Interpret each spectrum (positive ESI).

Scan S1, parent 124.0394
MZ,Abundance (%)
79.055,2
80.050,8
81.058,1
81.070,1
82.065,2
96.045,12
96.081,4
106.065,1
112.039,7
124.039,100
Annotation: C6H6NO2+; most likely C6H5NO2 as [M+H]+. No structure assigned. Retention 6.4 min.
Peak formulas, by exact mass: 80.050 C5H6N+ loss of CO2; 96.045 C5H6NO+ loss of CO; 124.039 precursor

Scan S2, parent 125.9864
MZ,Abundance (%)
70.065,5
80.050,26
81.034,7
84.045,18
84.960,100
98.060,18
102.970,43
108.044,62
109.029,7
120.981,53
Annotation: Probably not a sample metabolite as such: calcium adduct ion, CaC3H4NO2+. Retention 6.4 min.

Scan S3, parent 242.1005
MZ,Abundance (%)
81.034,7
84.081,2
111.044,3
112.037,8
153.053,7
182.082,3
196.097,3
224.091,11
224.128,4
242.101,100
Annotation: Composition C9H17NNaO5+; not identified further. Retention 6.5 min.
Peak formulas, by exact mass: 81.034 C5H5O+ loss of C4H12NNaO4; 84.081 C5H10N+ loss of C4H7NaO5; 111.044 C6H7O2+ loss of C3H10NNaO3; 112.037 C3H7NNaO2+ loss of C6H10O3; 153.053 C6H10NaO3+ loss of C3H7NO2; 182.082 C9H12NO3+ loss of H5NaO2; 242.101 precursor

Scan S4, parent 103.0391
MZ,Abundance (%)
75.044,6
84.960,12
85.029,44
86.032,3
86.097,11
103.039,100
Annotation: Mass differences fit H2O to 85.029, CO to 75.044. By mass alone: 85.029 C4H5O2+, 75.044 C3H7O2+. No formula scored well. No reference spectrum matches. Retention 6.5 min.

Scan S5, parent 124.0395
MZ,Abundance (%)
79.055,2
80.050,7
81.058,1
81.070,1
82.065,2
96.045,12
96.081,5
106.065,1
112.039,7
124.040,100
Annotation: C6H6NO2+; most likely C6H5NO2 as [M+H]+. No structure assigned. Retention 6.5 min.
Peak formulas, by exact mass: 80.050 C5H6N+ loss of CO2; 96.045 C5H6NO+ loss of CO; 124.040 precursor

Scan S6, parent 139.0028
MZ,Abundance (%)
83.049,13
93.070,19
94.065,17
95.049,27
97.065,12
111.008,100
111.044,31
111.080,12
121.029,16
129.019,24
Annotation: Composition C6H3O4+; not identified further. Some main peaks are unassigned, so the spectrum may be mixed. Retention 6.6 min.

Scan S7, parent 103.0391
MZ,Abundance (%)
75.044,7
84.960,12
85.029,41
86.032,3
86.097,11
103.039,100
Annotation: Mass differences fit H2O to 85.029, CO to 75.044. By mass alone: 85.029 C4H5O2+, 75.044 C3H7O2+. No formula scored well. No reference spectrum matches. Retention 6.6 min.

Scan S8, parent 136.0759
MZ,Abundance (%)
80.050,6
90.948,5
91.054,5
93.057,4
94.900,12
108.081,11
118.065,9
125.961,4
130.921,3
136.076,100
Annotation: Composition C8H10NO+; not identified further. A better scan would help confirm this. Retention 6.6 min.
Peak formulas, by exact mass: 80.050 C5H6N+ loss of C3H4O; 91.054 C7H7+ loss of CH3NO; 93.057 C6H7N+•; 108.081 C7H10N+ loss of CO; 118.065 C8H8N+ loss of H2O; 136.076 precursor

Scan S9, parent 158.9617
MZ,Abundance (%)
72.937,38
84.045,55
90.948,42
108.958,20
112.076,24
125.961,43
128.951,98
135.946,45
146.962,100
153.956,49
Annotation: Reads as inorganic or metal-containing ion. Retention 6.7 min.

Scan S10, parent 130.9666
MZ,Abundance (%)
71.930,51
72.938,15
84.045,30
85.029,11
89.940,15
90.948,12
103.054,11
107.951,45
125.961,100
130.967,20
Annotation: Reads as inorganic or metal-containing ion. Retention 6.8 min.

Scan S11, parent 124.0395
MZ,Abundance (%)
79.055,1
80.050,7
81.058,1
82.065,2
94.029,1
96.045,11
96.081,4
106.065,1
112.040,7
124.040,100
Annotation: C6H6NO2+; most likely C6H5NO2 as [M+H]+. No structure assigned. Retention 6.8 min.
Peak formulas, by exact mass: 80.050 C5H6N+ loss of CO2; 94.029 C5H4NO+ loss of CH2O; 96.045 C5H6NO+ loss of CO; 124.040 precursor

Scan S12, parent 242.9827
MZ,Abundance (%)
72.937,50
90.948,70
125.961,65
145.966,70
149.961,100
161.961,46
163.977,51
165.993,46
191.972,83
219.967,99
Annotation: Reads as inorganic or metal-containing ion. Retention 6.8 min.

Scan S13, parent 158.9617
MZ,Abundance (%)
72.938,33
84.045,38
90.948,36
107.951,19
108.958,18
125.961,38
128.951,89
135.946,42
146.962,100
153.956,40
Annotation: Reads as inorganic or metal-containing ion. Retention 6.9 min.

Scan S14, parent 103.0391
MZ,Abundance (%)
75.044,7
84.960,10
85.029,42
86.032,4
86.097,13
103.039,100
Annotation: Mass differences fit H2O to 85.029, CO to 75.044. By mass alone: 85.029 C4H5O2+, 75.044 C3H7O2+. No formula scored well. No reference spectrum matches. Retention 6.9 min.

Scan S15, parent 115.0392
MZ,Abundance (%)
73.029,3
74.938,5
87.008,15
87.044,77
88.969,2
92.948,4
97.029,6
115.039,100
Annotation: C5H7O3+; most likely C5H6O3 as [M+H]+. No structure assigned. Retention 7.0 min.
Peak formulas, by exact mass: 87.008 C3H3O3+ loss of C2H4; 87.044 C4H7O2+ loss of CO; 97.029 C5H5O2+ loss of H2O; 115.039 precursor
Candidates for C5H6O3 [M+H]+, with the chance of each: 10% 2,3-dihydro-1,4-dioxepin-5-one, O=C1C=COCCO1; 3% 2H-pyran-4,5-diol, OC1=CCOC=C1O; 87% none of these

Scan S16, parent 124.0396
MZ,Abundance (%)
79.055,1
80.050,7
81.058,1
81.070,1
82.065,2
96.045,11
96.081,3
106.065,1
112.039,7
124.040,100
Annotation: C6H6NO2+; most likely C6H5NO2 as [M+H]+. No structure assigned. Retention 7.0 min.
Peak formulas, by exact mass: 80.050 C5H6N+ loss of CO2; 96.045 C5H6NO+ loss of CO; 124.040 precursor

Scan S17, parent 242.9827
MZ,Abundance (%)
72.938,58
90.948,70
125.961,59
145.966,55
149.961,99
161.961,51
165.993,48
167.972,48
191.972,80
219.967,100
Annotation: Reads as inorganic or metal-containing ion. Retention 7.0 min.

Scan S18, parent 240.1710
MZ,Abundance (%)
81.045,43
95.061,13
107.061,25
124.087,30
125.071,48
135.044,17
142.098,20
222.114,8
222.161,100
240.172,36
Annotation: Likely CCCCCC(=O)NC(CO)Cc1cnc[nH]1 (C12H21N3O2, [M+H]+). Likely class: Fatty Acyls. Retention 7.1 min.
Peak formulas, by exact mass: 81.045 C4H5N2+ from *Cc1cnc[nH]1; 95.061 C5H7N2+ loss of C7H15NO2; 107.061 C6H7N2+ loss of C6H15NO2; 124.087 C6H10N3+ loss of C6H12O2; 125.071 C6H9N2O+ from *C(CO)Cc1cnc[nH]1; 142.098 C6H12N3O+ from *NC(CO)Cc1cnc[nH]1; 222.161 C12H20N3O+ loss of H2O; 240.172 precursor
Candidates for C12H21N3O2 [M+H]+, with the chance of each: 73% CCCCCC(=O)NC(CO)Cc1cnc[nH]1; 27% none of these

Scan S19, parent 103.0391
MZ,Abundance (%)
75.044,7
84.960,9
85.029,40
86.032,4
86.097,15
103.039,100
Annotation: Mass differences fit H2O to 85.029, CO to 75.044. By mass alone: 85.029 C4H5O2+, 75.044 C3H7O2+. No formula scored well. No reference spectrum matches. Retention 7.1 min.

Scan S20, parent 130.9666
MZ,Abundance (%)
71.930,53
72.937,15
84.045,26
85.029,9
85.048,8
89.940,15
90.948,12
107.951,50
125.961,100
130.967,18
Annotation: Reads as inorganic or metal-containing ion. Retention 7.1 min.

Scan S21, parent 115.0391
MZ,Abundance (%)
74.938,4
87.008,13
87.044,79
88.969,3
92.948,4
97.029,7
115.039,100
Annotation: C5H7O3+; most likely C5H6O3 as [M+H]+. No structure assigned. Retention 7.1 min.
Peak formulas, by exact mass: 87.008 C3H3O3+ loss of C2H4; 87.044 C4H7O2+ loss of CO; 97.029 C5H5O2+ loss of H2O; 115.039 precursor
Candidates for C5H6O3 [M+H]+, with the chance of each: 10% 2,3-dihydro-1,4-dioxepin-5-one, O=C1C=COCCO1; 3% 2H-pyran-4,5-diol, OC1=CCOC=C1O; 87% none of these

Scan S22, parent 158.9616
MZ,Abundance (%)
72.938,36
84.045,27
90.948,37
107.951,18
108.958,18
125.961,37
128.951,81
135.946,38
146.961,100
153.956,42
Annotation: Reads as inorganic or metal-containing ion. Retention 7.2 min.

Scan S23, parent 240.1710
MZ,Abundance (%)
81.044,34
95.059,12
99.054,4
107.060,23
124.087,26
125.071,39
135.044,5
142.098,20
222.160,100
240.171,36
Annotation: Likely CCCCCC(=O)NC(CO)Cc1cnc[nH]1 (C12H21N3O2, [M+H]+). Likely class: Fatty Acyls. Retention 7.2 min.
Peak formulas, by exact mass: 107.060 C6H7N2+ loss of C6H15NO2; 124.087 C6H10N3+ loss of C6H12O2; 125.071 C6H9N2O+ from *C(CO)Cc1cnc[nH]1; 142.098 C6H12N3O+ from *NC(CO)Cc1cnc[nH]1; 222.160 C12H20N3O+ loss of H2O; 240.171 precursor
Candidates for C12H21N3O2 [M+H]+, with the chance of each: 73% CCCCCC(=O)NC(CO)Cc1cnc[nH]1; 27% none of these

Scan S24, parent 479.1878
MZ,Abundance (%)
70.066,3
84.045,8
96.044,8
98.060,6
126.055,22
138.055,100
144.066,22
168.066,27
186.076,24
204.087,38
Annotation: Likely (NAG)(NAM)-None, CC(=O)NC1C(OC2C(CO)OC(O)C(NC(C)=O)C2OC(C)C(=O)O)OC(CO)C(O)C1O or a close isomer (C19H32N2O13, [M+H-H2O]+). Likely class: Organooxygen compounds. Retention 7.3 min.
Peak formulas, by exact mass: 84.045 C4H6NO+; 96.044 C5H6NO+; 98.060 C5H8NO+; 126.055 C6H8NO2+; 138.055 C7H8NO2+; 144.066 C6H10NO3+; 168.066 C8H10NO3+; 186.076 C8H12NO4+; 204.087 C8H14NO5+
Candidates, with the chance of each: 35% (NAG)(NAM)-None, CC(=O)NC1C(OC2C(CO)OC(O)C(NC(C)=O)C2OC(C)C(=O)O)OC(CO)C(O)C1O as [M+H-H2O]+; 7% (NAG)(anNAM)-None, CC(=O)NC1C(OC2C3COC(O3)C(NC(C)=O)C2OC(C)C(=O)O)OC(CO)C(O)C1O as [M+H]+; 7% beta-MurNAc-(1->4)-GlcpNAc, CC(=O)NC1C(O)OC(CO)C(OC2OC(CO)C(O)C(OC(C)C(=O)O)C2NC(C)=O)C1O as [M+H-H2O]+; 3% CC(=O)NC1C(OC(=O)C(C)OC2C(O)C(CO)OC(O)C2NC(C)=O)OC(CO)C(O)C1O as [M+H-H2O]+; 48% none of these

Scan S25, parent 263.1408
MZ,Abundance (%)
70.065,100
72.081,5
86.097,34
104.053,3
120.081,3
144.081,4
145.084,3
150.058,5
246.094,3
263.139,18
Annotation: C11H23N2O3S+; most likely C11H22N2O3S as [M+H]+. No structure assigned. Likely class: Carboxylic acids and derivatives. Retention 7.5 min.
Peak formulas, by exact mass: 70.065 C4H8N+ loss of C7H15NO3S; 72.081 C4H10N+ loss of C7H13NO3S; 86.097 C5H12N+ loss of C6H11NO3S; 150.058 C5H12NO2S+ loss of C6H11NO
Candidates for C11H22N2O3S [M+H]+, with the chance of each: 17% Leu-met, CSCCC(NC(=O)C(N)CC(C)C)C(=O)O; 7% H-Ile-Met-OH, CCC(C)C(N)C(=O)NC(CCSC)C(=O)O; 76% none of these

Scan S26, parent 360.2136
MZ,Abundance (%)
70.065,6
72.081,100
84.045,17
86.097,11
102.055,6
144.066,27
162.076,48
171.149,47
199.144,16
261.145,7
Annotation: Tentatively Val-Ile-Glu, CCC(C)C(NC(=O)C(N)C(C)C)C(=O)NC(CCC(=O)O)C(=O)O or a related isomer (C16H29N3O6, [M+H]+). Retention 7.5 min.
Peak formulas, by exact mass: 70.065 C4H8N+; 72.081 C4H10N+; 84.045 C4H6NO+; 86.097 C5H12N+; 102.055 C4H8NO2+; 144.066 C6H10NO3+; 162.076 C6H12NO4+ loss of C10H18N2O2; 171.149 C9H19N2O+ loss of C7H11NO5; 199.144 C10H19N2O2+ loss of C6H11NO4; 261.145 C11H21N2O5+ loss of C5H9NO

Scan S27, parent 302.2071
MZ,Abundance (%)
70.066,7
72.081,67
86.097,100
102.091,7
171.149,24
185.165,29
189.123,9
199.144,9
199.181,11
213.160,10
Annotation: Tentatively Ile-Val-Ala, CCC(C)C(N)C(=O)NC(C(=O)NC(C)C(=O)O)C(C)C or a related isomer (C14H27N3O4, [M+H]+). Retention 7.6 min.
Peak formulas, by exact mass: 70.066 C4H8N+; 72.081 C4H10N+; 86.097 C5H12N+; 102.091 C5H12NO+; 171.149 C9H19N2O+ loss of C5H9NO3; 185.165 C10H21N2O+ loss of C4H7NO3; 189.123 C8H17N2O3+ loss of C6H11NO; 199.144 C10H19N2O2+ loss of C4H9NO2; 199.181 C11H23N2O+ loss of C3H5NO3; 213.160 C11H21N2O2+ loss of C3H7NO2
Candidates for C14H27N3O4 [M+H]+, with the chance of each: 14% Ile-Val-Ala, CCC(C)C(N)C(=O)NC(C(=O)NC(C)C(=O)O)C(C)C; 4% Val-Ile-Ala, CCC(C)C(NC(=O)C(N)C(C)C)C(=O)NC(C)C(=O)O; 3% Leu-Val-Ala, CC(C)CC(N)C(=O)NC(C(=O)NC(C)C(=O)O)C(C)C; 79% none of these

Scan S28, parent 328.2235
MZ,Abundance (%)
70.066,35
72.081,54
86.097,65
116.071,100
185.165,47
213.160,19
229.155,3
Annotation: Tentatively Leu-Val-Pro, CC(C)CC(N)C(=O)NC(C(=O)N1CCCC1C(=O)O)C(C)C or a related isomer (C16H29N3O4, [M+H]+). Likely class: Carboxylic acids and derivatives. Retention 7.7 min.
Peak formulas, by exact mass: 70.066 C4H8N+; 72.081 C4H10N+; 86.097 C5H12N+; 116.071 C5H10NO2+; 185.165 C10H21N2O+ loss of C6H9NO3; 213.160 C11H21N2O2+ loss of C5H9NO2
Candidates for C16H29N3O4 [M+H]+, with the chance of each: 10% Ile-Val-Pro, CCC(C)C(N)C(=O)NC(C(=O)N1CCCC1C(=O)O)C(C)C; 8% Val-Ile-Pro, CCC(C)C(NC(=O)C(N)C(C)C)C(=O)N1CCCC1C(=O)O; 6% Leu-Val-Pro, CC(C)CC(N)C(=O)NC(C(=O)N1CCCC1C(=O)O)C(C)C; 4% Val-Leu-Pro, CC(C)CC(NC(=O)C(N)C(C)C)C(=O)N1CCCC1C(=O)O; 72% none of these

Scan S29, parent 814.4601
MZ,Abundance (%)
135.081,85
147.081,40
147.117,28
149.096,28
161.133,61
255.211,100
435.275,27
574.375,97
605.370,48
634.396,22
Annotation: Best ion formula, uncertain: C41H68NO15+. A better scan would help confirm this. Retention 8.1 min.
Peak formulas, by exact mass: 135.081 C9H11O+; 147.081 C10H11O+; 147.117 C11H15+; 149.096 C10H13O+; 161.133 C12H17+; 255.211 C19H27+; 435.275 C25H39O6+; 574.375 C33H52NO7+; 605.370 C34H53O9+; 634.396 C35H56NO9+ loss of C6H12O6

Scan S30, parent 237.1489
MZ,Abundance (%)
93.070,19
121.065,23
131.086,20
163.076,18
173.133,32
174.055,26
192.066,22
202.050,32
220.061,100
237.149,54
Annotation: Composition C14H21O3+; not identified further. Retention 8.1 min.
Peak formulas, by exact mass: 93.070 C7H9+ loss of C7H12O3; 121.065 C8H9O+ loss of C6H12O2; 131.086 C10H11+ loss of C4H10O3; 163.076 C10H11O2+ loss of C4H10O; 173.133 C13H17+ loss of CH2O2 + H2O; 237.149 precursor
Candidates for C14H20O3 [M+H]+, with the chance of each: 7% Oblongolide P, CC1CC2C=CC3COC(=O)C3(C)C2CC1O; 4% Oblongolide J, CC1CCC2C(C1)C(O)C=C1COC(=O)C12C; 89% none of these

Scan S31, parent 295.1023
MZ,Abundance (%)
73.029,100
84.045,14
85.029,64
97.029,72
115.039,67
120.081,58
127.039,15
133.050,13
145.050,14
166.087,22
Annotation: Mass differences fit C6H10O5 to 133.050, C6H12O6 to 115.039. By mass alone: 127.039 C6H7O3+, 115.039 C5H7O3+, 97.029 C5H5O2+, 85.029 C4H5O2+, 84.045 C4H6NO+, 73.029 C3H5O2+. No formula scored well. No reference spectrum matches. Retention 8.2 min.

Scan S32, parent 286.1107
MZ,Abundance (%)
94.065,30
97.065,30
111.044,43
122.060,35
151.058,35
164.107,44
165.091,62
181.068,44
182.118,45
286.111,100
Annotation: Best ion formula, uncertain: C13H20NO4S+. A better scan would help confirm this. Retention 8.4 min.
Peak formulas, by exact mass: 94.065 C6H8N+ loss of C7H12O4S; 97.065 C6H9O+ loss of C7H11NO3S; 111.044 C6H7O2+ loss of C7H13NO2S; 122.060 C7H8NO+ loss of C6H12O3S; 151.058 C9H11S+ loss of C4H9NO4; 164.107 C10H14NO+ loss of C3H6O3S; 165.091 C10H13O2+ loss of C3H7NO2S; 181.068 C10H13OS+ loss of C3H7NO3; 182.118 C10H16NO2+ loss of C3H4O2S; 286.111 precursor

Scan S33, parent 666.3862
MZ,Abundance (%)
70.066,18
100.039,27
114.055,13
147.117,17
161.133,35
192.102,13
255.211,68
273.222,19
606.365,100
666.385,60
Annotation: Best ion formula, uncertain: C35H56NO11+. Retention 8.5 min.
Peak formulas, by exact mass: 70.066 C4H8N+; 100.039 C4H6NO2+; 114.055 C5H8NO2+; 147.117 C11H15+; 161.133 C12H17+; 192.102 C11H14NO2+; 255.211 C19H27+; 273.222 C19H29O+; 606.365 C33H52NO9+ loss of C2H4O2; 666.385 precursor

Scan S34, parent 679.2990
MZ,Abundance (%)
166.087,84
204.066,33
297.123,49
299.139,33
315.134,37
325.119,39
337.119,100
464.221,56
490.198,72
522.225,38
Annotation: [M+H]+ of C35H42N4O10; best candidate, uncertain: Hv-NCC-1, COC(=O)C1C(=O)c2c([nH]c(Cc3[nH]c(C=O)c(C)c3CCO)c2C)C1c1[nH]c(CC2NC(=O)C(C(O)CO)=C2C)c(C)c1CCC(=O)O. Likely class: Tetrapyrroles and derivatives. Retention 8.6 min.
Peak formulas, by exact mass: 166.087 C9H12NO2+; 204.066 C11H10NO3+; 297.123 C17H17N2O3+; 299.139 C17H19N2O3+; 315.134 C17H19N2O4+; 325.119 C18H17N2O4+; 337.119 C19H17N2O4+; 490.198 C27H28N3O6+ loss of C8H15NO4; 522.225 C28H32N3O7+ loss of C7H11NO3
Candidates for C35H42N4O10 [M+H]+, with the chance of each: 58% Hv-NCC-1, COC(=O)C1C(=O)c2c([nH]c(Cc3[nH]c(C=O)c(C)c3CCO)c2C)C1c1[nH]c(CC2NC(=O)C(C(O)CO)=C2C)c(C)c1CCC(=O)O; 42% none of these

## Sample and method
Sample origin: Solanum lycopersicum
Instrument: Q Exactive
Study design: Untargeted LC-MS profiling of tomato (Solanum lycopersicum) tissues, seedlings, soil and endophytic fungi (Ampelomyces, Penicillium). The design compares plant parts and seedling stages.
Sample: method: Scherzo column, positive ESI, Q Exactive; material: Placenta; extract: methanol-water (1:1)
Title: Tomato Endophyte Positive Mode
Keywords: Tomato, Endophyte
Repository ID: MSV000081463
